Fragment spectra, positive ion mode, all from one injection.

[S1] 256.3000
x: 89.060 rel: 12
x: 95.086 rel: 7
x: 105.070 rel: 10
x: 107.086 rel: 5
x: 109.101 rel: 11
x: 133.086 rel: 6
x: 137.096 rel: 28
x: 144.175 rel: 117 ion: C9H22N+
x: 185.120 rel: 7
x: 199.136 rel: 6
x: 221.153 rel: 11
x: 239.165 rel: 49
x: 256.300 rel: 999 ion: C17H38N+ precursor
Call: Tentative composition C17H38N+. This scan alone may not settle the call. (p = 0.80). Retention time: 9.2 min.

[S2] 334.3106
x: 85.101 rel: 999 ion: C6H13+
x: 86.097 rel: 257 ion: C5H12N+
x: 95.086 rel: 49 ion: C7H11+
x: 109.101 rel: 53 ion: C8H13+
x: 119.085 rel: 49 ion: C9H11+
x: 127.148 rel: 50 ion: C9H19+
x: 135.081 rel: 169 ion: C9H11O+
x: 177.124 rel: 80
x: 208.164 rel: 187
x: 249.156 rel: 67
x: 261.212 rel: 155
x: 271.160 rel: 63
x: 299.153 rel: 73
x: 299.189 rel: 87
x: 316.187 rel: 44
x: 316.286 rel: 72
x: 317.162 rel: 145
x: 317.201 rel: 73
Call: Tentative composition C22H40NO+. (p = 0.82). Retention time: 9.5 min.

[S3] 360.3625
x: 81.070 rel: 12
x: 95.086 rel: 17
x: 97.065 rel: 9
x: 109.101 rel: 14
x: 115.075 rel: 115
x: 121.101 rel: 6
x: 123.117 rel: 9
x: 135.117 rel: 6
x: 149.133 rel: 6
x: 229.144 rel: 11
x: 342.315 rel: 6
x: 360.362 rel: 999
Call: Small ions: 149.133 C11H17+, 135.117 C10H15+, 123.117 C9H15+, 115.075 C6H11O2+, 109.101 C8H13+, 97.065 C6H9O+, 95.086 C7H11+, 81.070 C6H9+. Retention time: 10.0 min.

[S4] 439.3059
x: 81.070 rel: 49 ion: C6H9+
x: 83.049 rel: 28
x: 83.086 rel: 40
x: 85.076 rel: 64
x: 85.101 rel: 333 ion: C6H13+
x: 86.105 rel: 113
x: 89.060 rel: 999
x: 90.063 rel: 215
x: 93.070 rel: 34
x: 95.049 rel: 121 ion: C6H7O+
x: 95.086 rel: 47 ion: C7H11+
x: 97.101 rel: 35
x: 99.117 rel: 27
x: 107.086 rel: 34
x: 109.065 rel: 47 ion: C7H9O+
x: 109.101 rel: 253 ion: C8H13+
x: 111.117 rel: 38
x: 121.101 rel: 34
x: 123.117 rel: 33
x: 133.086 rel: 704
x: 134.089 rel: 229
x: 137.060 rel: 54 ion: C8H9O2+
x: 141.091 rel: 40
x: 149.023 rel: 50 ion: C8H5O3+
x: 151.097 rel: 65 ion: C6H15O4+
x: 151.112 rel: 26
x: 152.100 rel: 27
x: 159.117 rel: 35
x: 169.086 rel: 104 ion: C9H13O3+
x: 177.113 rel: 128
x: 178.116 rel: 58
x: 193.159 rel: 43 ion: C13H21O+
x: 195.123 rel: 45 ion: C8H19O5+
x: 239.149 rel: 408 ion: C10H23O6+
x: 240.153 rel: 304
x: 422.356 rel: 569
Call: Likely formula C25H42O6 ([M+H]+, ion C25H43O6+). (p = 0.84). Retention time: 10.9 min.

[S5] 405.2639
x: 81.070 rel: 96 ion: C6H9+
x: 83.086 rel: 62 ion: C6H11+
x: 93.070 rel: 28
x: 95.086 rel: 122 ion: C7H11+
x: 97.101 rel: 33
x: 105.070 rel: 17
x: 107.086 rel: 29
x: 109.101 rel: 307 ion: C8H13+
x: 114.091 rel: 25
x: 119.086 rel: 30
x: 121.101 rel: 46 ion: C9H13+
x: 123.081 rel: 18
x: 123.117 rel: 62 ion: C9H15+
x: 127.112 rel: 390 ion: C8H15O+
x: 128.107 rel: 25
x: 133.101 rel: 54 ion: C10H13+
x: 135.117 rel: 42 ion: C10H15+
x: 137.096 rel: 22
x: 137.133 rel: 30
x: 142.123 rel: 21
x: 147.117 rel: 49 ion: C11H15+
x: 149.024 rel: 208 ion: C8H5O3+
x: 149.133 rel: 36
x: 151.149 rel: 20
x: 156.139 rel: 23
x: 161.133 rel: 50 ion: C12H17+
x: 163.148 rel: 35
x: 165.164 rel: 34
x: 175.149 rel: 27
x: 179.180 rel: 34
x: 189.164 rel: 20
x: 245.227 rel: 221 ion: C18H29+
x: 263.237 rel: 321 ion: C18H31O+
x: 280.264 rel: 999
x: 311.241 rel: 33
x: 328.267 rel: 121
Call: Likely formula C24H36O5 ([M+H]+, ion C24H37O5+). Class: Benzene and substituted derivatives. This scan alone may not settle the call. (p = 0.91). Retention time: 11.1 min.

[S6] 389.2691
x: 81.070 rel: 179 ion: C6H9+
x: 95.086 rel: 28
x: 97.101 rel: 20
x: 99.081 rel: 172 ion: C6H11O+
x: 105.070 rel: 31
x: 107.086 rel: 33
x: 109.076 rel: 91
x: 109.101 rel: 34
x: 111.117 rel: 27
x: 119.086 rel: 26
x: 133.101 rel: 30
x: 136.981 rel: 25
x: 147.116 rel: 33
x: 149.024 rel: 999 ion: C8H5O3+
x: 167.034 rel: 114 ion: C8H7O4+
x: 173.132 rel: 25
x: 205.170 rel: 34
x: 215.181 rel: 23
x: 223.789 rel: 26
x: 225.043 rel: 49
x: 247.218 rel: 38
x: 261.237 rel: 25
x: 263.144 rel: 73
x: 347.325 rel: 30
x: 348.245 rel: 140
x: 349.324 rel: 35
x: 371.237 rel: 29
x: 374.314 rel: 27
Call: Likely formula C24H36O4 ([M+H]+, ion C24H37O4+). (p = 0.79). Retention time: 11.3 min.
Candidates for C24H36O4 [M+H]+, with the chance of each: 10% 2-[(E)-hexadec-11-enoxy]carbonylbenzoic acid, CCCCC=CCCCCCCCCCCOC(=O)c1ccccc1C(=O)O | 9% 2-[(E)-hexadec-13-enoxy]carbonylbenzoic acid, CCC=CCCCCCCCCCCCCOC(=O)c1ccccc1C(=O)O | 3% 2-[(E)-hexadec-10-enoxy]carbonylbenzoic acid, CCCCCC=CCCCCCCCCCOC(=O)c1ccccc1C(=O)O | 3% 2-[(E)-hexadec-12-enoxy]carbonylbenzoic acid, CCCC=CCCCCCCCCCCCOC(=O)c1ccccc1C(=O)O | 75% none of these

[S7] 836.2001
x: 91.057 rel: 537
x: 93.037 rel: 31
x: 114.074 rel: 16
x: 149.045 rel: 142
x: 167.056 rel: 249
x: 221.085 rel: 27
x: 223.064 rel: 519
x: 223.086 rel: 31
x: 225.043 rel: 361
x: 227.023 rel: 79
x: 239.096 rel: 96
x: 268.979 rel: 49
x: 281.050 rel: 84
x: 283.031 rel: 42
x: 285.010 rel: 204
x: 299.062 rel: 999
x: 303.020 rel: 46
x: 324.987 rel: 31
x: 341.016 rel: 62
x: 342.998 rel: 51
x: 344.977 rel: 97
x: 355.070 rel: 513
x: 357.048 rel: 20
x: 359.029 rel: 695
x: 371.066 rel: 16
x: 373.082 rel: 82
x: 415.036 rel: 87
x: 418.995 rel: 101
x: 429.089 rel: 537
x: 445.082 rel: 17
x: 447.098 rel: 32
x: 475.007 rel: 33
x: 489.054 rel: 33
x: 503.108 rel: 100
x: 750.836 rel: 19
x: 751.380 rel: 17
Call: Reads as siloxane background ion. (p = 0.95). Retention time: 11.5 min.

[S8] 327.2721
x: 77.006 rel: 55 ion: C2H5OS+
x: 81.070 rel: 113 ion: C6H9+
x: 83.086 rel: 116 ion: C6H11+
x: 85.101 rel: 17 ion: C6H13+
x: 87.026 rel: 15 ion: C4H7S+
x: 91.021 rel: 26 ion: C3H7OS+
x: 93.070 rel: 20 ion: C7H9+
x: 95.086 rel: 124 ion: C7H11+
x: 97.101 rel: 96 ion: C7H13+
x: 101.042 rel: 12 ion: C5H9S+
x: 105.037 rel: 22 ion: C4H9OS+
x: 109.101 rel: 120 ion: C8H13+
x: 111.117 rel: 65 ion: C8H15+
x: 121.101 rel: 18 ion: C9H13+
x: 123.117 rel: 75 ion: C9H15+
x: 125.132 rel: 22 ion: C9H17+
x: 135.116 rel: 12
x: 137.132 rel: 34 ion: C10H17+
x: 147.083 rel: 17 ion: C7H15OS+
x: 149.132 rel: 19 ion: C11H17+
x: 151.148 rel: 24 ion: C11H19+
x: 159.117 rel: 14
x: 161.098 rel: 15
x: 165.164 rel: 29 ion: C12H21+
x: 175.114 rel: 20 ion: C9H19OS+
x: 176.137 rel: 13
x: 207.211 rel: 15 ion: C15H27+
x: 229.161 rel: 17 ion: C13H25OS+ loss of C7H14
x: 244.960 rel: 13
x: 254.937 rel: 11
x: 277.288 rel: 17
x: 327.271 rel: 999 ion: C20H39OS+ precursor
Call: Tentative composition C20H39OS+. (p = 0.59). Retention time: 11.6 min.

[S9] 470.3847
x: 81.070 rel: 16
x: 93.070 rel: 11
x: 105.070 rel: 12
x: 115.076 rel: 26
x: 117.091 rel: 29
x: 121.065 rel: 22
x: 121.101 rel: 14
x: 123.080 rel: 12
x: 131.107 rel: 226 ion: C7H15O2+
x: 135.081 rel: 30
x: 149.096 rel: 45 ion: C10H13O+
x: 163.112 rel: 221 ion: C11H15O+
x: 175.134 rel: 15
x: 177.127 rel: 184 ion: C12H17O+
x: 189.149 rel: 22
x: 191.143 rel: 94 ion: C13H19O+
x: 205.143 rel: 11
x: 207.159 rel: 405 ion: C10H23O4+
x: 247.206 rel: 999 ion: C17H27O+
Call: Composition C27H52NO5+; not identified further. This scan alone may not settle the call. (p = 0.92). Retention time: 11.8 min.

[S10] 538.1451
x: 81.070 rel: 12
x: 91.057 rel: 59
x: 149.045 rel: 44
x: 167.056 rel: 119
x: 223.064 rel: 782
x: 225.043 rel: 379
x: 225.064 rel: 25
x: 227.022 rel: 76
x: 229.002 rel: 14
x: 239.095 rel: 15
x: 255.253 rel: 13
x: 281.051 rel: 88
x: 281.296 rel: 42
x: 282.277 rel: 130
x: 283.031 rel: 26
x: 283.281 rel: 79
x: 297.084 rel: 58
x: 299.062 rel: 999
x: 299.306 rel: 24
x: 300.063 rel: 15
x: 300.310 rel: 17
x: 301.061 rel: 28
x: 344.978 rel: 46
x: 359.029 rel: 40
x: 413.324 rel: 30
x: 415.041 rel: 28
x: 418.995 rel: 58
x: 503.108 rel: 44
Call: Reads as siloxane background ion. (p = 0.95). Retention time: 12.0 min.

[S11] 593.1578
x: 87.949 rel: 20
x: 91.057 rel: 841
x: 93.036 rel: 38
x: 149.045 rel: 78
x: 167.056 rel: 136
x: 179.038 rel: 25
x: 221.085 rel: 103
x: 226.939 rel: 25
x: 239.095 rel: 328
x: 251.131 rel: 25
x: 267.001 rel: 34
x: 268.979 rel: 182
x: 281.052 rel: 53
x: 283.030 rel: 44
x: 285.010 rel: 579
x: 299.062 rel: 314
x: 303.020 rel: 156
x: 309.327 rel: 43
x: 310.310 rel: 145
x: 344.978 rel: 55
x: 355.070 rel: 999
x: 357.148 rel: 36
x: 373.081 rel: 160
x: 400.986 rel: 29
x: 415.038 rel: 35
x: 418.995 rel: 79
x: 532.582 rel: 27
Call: Reads as siloxane background ion. (p = 0.95). Retention time: 12.5 min.

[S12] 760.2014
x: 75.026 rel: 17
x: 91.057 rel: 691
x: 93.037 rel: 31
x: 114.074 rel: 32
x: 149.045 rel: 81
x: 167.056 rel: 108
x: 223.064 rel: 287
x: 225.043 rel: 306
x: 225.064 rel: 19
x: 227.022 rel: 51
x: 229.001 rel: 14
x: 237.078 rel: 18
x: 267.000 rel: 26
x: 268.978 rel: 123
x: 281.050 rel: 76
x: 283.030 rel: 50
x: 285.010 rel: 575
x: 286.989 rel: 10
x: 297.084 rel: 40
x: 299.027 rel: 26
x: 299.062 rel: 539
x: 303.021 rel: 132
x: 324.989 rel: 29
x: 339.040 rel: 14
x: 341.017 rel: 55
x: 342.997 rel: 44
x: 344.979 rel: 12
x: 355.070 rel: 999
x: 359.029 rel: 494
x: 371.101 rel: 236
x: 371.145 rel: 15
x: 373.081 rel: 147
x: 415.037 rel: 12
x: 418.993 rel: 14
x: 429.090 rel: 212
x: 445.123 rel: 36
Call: Reads as siloxane background ion. (p = 0.95). Retention time: 13.0 min.

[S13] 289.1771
x: 83.061 rel: 29
x: 90.977 rel: 38
x: 107.086 rel: 32
x: 124.087 rel: 657 ion: C6H10N3+
x: 125.071 rel: 35
x: 165.113 rel: 36
x: 166.098 rel: 999 ion: C8H12N3O+
x: 166.119 rel: 52
x: 184.890 rel: 83
x: 242.903 rel: 57
x: 289.179 rel: 33 ion: C14H21N6O+ precursor
Call: Likely formula C14H20N6O ([M+H]+, ion C14H21N6O+). This scan alone may not settle the call. (p = 0.87). Retention time: 13.1 min.

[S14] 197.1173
x: 79.054 rel: 57 ion: C6H7+
x: 81.070 rel: 164 ion: C6H9+
x: 83.049 rel: 58 ion: C5H7O+
x: 91.054 rel: 133 ion: C7H7+
x: 93.070 rel: 228 ion: C7H9+
x: 95.049 rel: 151 ion: C6H7O+
x: 95.086 rel: 184 ion: C7H11+
x: 97.065 rel: 55 ion: C6H9O+
x: 105.070 rel: 154 ion: C8H9+ loss of C3H8O3
x: 107.086 rel: 320 ion: C8H11+ loss of C3H6O3
x: 109.065 rel: 204 ion: C7H9O+ loss of C4H8O2
x: 109.101 rel: 230 ion: C8H13+ loss of C3H4O3
x: 111.044 rel: 56 ion: C6H7O2+ loss of C5H10O
x: 113.060 rel: 57 ion: C6H9O2+ loss of C5H8O
x: 119.085 rel: 115 ion: C9H11+ loss of C2H6O3
x: 121.065 rel: 62 ion: C8H9O+ loss of C3H8O2
x: 121.101 rel: 58 ion: C9H13+ loss of C2H4O3
x: 123.044 rel: 58 ion: C7H7O2+ loss of C4H10O
x: 123.081 rel: 207 ion: C8H11O+ loss of C3H6O2
x: 123.116 rel: 101 ion: C9H15+ loss of C2H2O3
x: 133.101 rel: 345 ion: C10H13+ loss of CH2O2 + H2O
x: 135.117 rel: 312 ion: C10H15+ loss of CH2O3
x: 137.059 rel: 232 ion: C8H9O2+ loss of C3H8O
x: 137.070 rel: 62
x: 137.096 rel: 290 ion: C9H13O+ loss of C2H4O2
x: 139.075 rel: 84 ion: C8H11O2+ loss of C3H6O
x: 151.076 rel: 193 ion: C9H11O2+ loss of C2H6O
x: 151.112 rel: 234 ion: C10H15O+ loss of CH2O2
x: 151.148 rel: 62
x: 155.070 rel: 85 ion: C8H11O3+ loss of C3H6
x: 155.082 rel: 62
x: 161.096 rel: 294 ion: C11H13O+ loss of 2 H2O
x: 165.091 rel: 52 ion: C10H13O2+ loss of CH4O
x: 179.070 rel: 142
x: 179.107 rel: 998 ion: C11H15O2+ loss of H2O
x: 197.117 rel: 999 ion: C11H17O3+ precursor
Call: [M+H]+ of C11H16O3; best candidate, uncertain: Loliolide, CC1(C)CC(O)CC2(C)OC(=O)C=C12. (p = 0.53). Retention time: 13.8 min.
Candidates for C11H16O3 [M+H]+, with the chance of each: 53% Loliolide, CC1(C)CC(O)CC2(C)OC(=O)C=C12 | 47% none of these

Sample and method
Source given for the study: environmental samples
Mass spectrometer: Q Exactive
Study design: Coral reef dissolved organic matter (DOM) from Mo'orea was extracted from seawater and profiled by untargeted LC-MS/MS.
Material: seawater DOM (PPL extract)
Setting: coral reef, Mo'orea
Method: Q Exactive LC-MS/MS, PPL extract
Study: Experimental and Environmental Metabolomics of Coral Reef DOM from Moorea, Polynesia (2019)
